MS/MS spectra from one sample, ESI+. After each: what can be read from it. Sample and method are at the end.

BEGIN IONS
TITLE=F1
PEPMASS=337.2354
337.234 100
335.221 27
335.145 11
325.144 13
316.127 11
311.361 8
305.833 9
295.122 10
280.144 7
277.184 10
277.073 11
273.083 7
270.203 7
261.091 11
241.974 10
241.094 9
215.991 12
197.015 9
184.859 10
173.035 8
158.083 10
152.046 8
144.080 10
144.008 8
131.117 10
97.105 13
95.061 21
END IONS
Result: Small ions: 144.080 C10H10N+, 95.061 C5H7N2+. Formula: undetermined. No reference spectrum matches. It comes off at 322 s.

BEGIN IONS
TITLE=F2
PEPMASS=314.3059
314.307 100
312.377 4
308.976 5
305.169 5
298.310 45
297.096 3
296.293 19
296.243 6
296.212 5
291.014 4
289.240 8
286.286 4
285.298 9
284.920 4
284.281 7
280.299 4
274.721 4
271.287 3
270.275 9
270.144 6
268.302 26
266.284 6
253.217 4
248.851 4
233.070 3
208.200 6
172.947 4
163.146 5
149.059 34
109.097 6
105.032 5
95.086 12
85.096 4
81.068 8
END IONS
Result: C19H40NO2+; most likely C19H39NO2 as [M+H]+. No structure assigned. It comes off at 355 s.

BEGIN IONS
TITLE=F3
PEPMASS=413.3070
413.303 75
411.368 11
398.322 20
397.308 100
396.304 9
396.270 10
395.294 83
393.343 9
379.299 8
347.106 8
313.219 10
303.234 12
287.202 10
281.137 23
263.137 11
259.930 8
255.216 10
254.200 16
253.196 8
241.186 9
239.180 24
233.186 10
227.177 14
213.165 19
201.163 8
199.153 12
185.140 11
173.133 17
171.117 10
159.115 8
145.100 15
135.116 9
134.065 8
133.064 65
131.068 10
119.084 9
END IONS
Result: Composition C27H41O3+; not identified further. It comes off at 322 s.

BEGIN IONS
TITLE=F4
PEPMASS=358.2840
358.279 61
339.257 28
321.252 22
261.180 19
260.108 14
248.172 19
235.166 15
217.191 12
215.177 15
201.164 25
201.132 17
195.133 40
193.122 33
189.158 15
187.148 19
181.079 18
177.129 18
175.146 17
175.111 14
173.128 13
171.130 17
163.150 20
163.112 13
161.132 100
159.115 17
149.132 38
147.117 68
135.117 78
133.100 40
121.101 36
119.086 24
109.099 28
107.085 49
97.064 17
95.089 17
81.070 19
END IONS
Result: Small ions: 161.132 C12H17+, 149.132 C11H17+, 147.117 C11H15+, 135.117 C10H15+, 121.101 C9H13+, 119.086 C9H11+, 107.085 C8H11+, 81.070 C6H9+. Formula: undetermined. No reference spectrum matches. It comes off at 351 s.

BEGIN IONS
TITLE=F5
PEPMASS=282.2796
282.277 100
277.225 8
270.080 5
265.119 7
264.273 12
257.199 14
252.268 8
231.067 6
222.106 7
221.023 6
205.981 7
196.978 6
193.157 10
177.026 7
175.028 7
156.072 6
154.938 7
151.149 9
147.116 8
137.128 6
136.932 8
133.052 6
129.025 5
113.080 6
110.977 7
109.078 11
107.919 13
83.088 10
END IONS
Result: Tentative composition C18H36NO+. It comes off at 323 s.

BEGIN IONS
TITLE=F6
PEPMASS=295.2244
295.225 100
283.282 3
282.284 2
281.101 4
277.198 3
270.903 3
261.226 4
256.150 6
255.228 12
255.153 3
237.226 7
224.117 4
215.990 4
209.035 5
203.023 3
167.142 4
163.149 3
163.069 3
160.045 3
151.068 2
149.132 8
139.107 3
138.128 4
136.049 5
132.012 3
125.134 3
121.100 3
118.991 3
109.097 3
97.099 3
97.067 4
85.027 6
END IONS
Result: Tentative composition C18H31O3+. A better scan would help confirm this. It comes off at 339 s.

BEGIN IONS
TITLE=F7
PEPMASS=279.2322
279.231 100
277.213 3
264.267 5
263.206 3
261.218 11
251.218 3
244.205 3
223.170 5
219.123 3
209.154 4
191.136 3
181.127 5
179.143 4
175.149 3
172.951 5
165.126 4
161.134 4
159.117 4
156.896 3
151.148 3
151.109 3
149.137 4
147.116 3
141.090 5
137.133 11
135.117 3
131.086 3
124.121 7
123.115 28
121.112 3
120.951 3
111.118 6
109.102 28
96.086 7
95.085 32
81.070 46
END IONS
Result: Probably FA 18:3, C18H30O2, as [M+H]+. It comes off at 338 s.
Fragment ions: 81.070 C6H9+ | 95.085 C7H11+ | 109.102 C8H13+ | 131.086 C10H11+ | 135.117 C10H15+ | 137.133 C10H17+ | 141.090 C8H13O2+ | 147.116 C11H15+ | 151.148 C11H19+ | 165.126 C11H17O+ | 179.143 C12H19O+ | 209.154 C13H21O2+ (C5H10 lost) | 223.170 C14H23O2+ (C4H8 lost) | 279.231 C18H31O2+ precursor

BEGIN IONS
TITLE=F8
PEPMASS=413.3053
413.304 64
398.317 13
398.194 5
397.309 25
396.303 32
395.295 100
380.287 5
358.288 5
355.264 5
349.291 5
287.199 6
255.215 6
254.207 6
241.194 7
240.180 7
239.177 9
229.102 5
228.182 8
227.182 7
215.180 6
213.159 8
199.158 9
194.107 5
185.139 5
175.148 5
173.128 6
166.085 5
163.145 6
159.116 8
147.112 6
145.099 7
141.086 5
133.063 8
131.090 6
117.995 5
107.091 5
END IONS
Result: C27H41O3+; most likely C27H40O3 as [M+H]+. No structure assigned. Likely class: Steroids and steroid derivatives. It comes off at 321 s.
Fragment ions: 159.116 C12H15+ | 175.148 C13H19+ | 215.180 C16H23+ | 239.177 C18H23+ | 241.194 C18H25+ | 287.199 C19H27O2+ | 355.264 C24H35O2+ (C3H6O lost) | 395.295 C27H39O2+ (H2O lost) | 413.304 C27H41O3+ precursor

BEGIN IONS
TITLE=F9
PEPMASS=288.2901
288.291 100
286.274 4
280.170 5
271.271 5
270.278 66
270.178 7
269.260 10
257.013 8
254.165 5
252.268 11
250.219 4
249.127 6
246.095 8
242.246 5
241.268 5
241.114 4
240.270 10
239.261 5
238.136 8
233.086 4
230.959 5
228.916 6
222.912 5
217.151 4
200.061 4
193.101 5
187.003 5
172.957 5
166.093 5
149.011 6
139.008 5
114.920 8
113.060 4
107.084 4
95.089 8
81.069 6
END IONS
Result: C17H38NO2+; most likely C17H37NO2 as [M+H]+. No structure assigned. It comes off at 320 s.
Fragment ions: 81.069 C6H9+ | 107.084 C8H11+ | 242.246 C15H32NO+ (C2H6O lost) | 252.268 C17H34N+ (2 H2O lost) | 270.278 C17H36NO+ (H2O lost) | 288.291 C17H38NO2+ precursor

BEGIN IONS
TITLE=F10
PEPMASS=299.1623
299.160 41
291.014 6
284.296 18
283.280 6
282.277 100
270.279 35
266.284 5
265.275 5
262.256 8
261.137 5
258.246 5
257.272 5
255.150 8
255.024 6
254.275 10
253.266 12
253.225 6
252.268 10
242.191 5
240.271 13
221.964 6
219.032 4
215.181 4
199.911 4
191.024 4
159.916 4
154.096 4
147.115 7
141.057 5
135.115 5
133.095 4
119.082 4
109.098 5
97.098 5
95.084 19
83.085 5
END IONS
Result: Tentative composition C12H28O6P+. This spectrum alone may not be enough to confirm it. Much of the strong signal is not assigned to this ion. It comes off at 347 s.

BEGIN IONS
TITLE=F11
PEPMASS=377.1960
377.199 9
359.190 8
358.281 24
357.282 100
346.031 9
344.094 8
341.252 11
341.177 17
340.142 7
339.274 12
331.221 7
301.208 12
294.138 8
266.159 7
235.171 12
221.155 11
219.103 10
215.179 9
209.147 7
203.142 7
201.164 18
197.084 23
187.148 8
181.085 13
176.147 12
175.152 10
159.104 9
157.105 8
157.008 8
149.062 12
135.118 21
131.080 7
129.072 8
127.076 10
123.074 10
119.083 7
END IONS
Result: Tentative composition C21H29O6+. This spectrum alone may not be enough to confirm it. Much of the strong signal is not assigned to this ion. It comes off at 320 s.

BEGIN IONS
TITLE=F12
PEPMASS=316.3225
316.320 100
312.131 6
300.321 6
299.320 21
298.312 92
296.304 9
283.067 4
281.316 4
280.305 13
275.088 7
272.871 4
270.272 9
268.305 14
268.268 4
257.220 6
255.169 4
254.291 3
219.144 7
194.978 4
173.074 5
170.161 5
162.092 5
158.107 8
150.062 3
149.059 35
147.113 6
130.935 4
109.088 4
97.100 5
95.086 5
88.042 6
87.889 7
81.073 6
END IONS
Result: Tentative composition C19H42NO2+. It comes off at 349 s.

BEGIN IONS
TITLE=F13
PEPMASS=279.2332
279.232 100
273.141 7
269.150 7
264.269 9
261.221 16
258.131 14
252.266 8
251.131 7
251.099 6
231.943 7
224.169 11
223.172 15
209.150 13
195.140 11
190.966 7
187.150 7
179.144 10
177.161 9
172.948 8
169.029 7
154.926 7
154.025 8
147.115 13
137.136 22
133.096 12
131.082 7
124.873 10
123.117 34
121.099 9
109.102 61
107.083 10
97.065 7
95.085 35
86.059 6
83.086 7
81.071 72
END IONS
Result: A weak lead: FA 18:3, C18H30O2, [M+H]+. It comes off at 338 s.
Fragment ions: 81.071 C6H9+ | 83.086 C6H11+ | 95.085 C7H11+ | 97.065 C6H9O+ | 109.102 C8H13+ | 123.117 C9H15+ | 179.144 C12H19O+ | 261.221 C18H29O+ (H2O lost) | 279.232 C18H31O2+ precursor

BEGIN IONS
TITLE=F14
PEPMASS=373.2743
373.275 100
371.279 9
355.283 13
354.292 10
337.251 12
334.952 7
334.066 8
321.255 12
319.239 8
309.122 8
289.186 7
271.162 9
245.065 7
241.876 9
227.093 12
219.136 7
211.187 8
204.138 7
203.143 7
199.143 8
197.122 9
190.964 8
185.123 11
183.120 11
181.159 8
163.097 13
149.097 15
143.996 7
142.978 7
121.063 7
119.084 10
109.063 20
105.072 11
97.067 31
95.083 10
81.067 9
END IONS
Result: Tentative composition C24H37O3+. It comes off at 353 s.

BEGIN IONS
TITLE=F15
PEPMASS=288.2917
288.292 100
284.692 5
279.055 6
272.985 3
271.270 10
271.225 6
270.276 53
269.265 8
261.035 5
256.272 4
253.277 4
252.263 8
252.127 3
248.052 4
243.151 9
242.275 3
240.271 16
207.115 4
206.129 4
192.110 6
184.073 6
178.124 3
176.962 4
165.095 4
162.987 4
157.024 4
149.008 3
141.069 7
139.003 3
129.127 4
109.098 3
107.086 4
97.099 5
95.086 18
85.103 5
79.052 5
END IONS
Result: Formula: undetermined. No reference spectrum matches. It comes off at 321 s.

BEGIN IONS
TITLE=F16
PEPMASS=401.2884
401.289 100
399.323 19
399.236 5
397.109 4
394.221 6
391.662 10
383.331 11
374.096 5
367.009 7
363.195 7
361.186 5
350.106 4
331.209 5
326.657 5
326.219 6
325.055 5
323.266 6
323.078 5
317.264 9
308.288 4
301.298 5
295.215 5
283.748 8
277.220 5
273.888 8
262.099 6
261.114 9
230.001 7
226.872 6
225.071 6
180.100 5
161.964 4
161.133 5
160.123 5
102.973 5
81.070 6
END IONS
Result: Small ions: 161.133 C12H17+, 81.070 C6H9+. Formula: undetermined. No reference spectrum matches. It comes off at 333 s.

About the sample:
Organism: Homo sapiens
Instrument: impact
This injection: method: C18 reverse phase, ESI positive, Maxis Impact HD; time: day 18; material: feces; clinical group: healthy; extract: ethanol-water (9:1)
Dataset: Malawi Legume Study
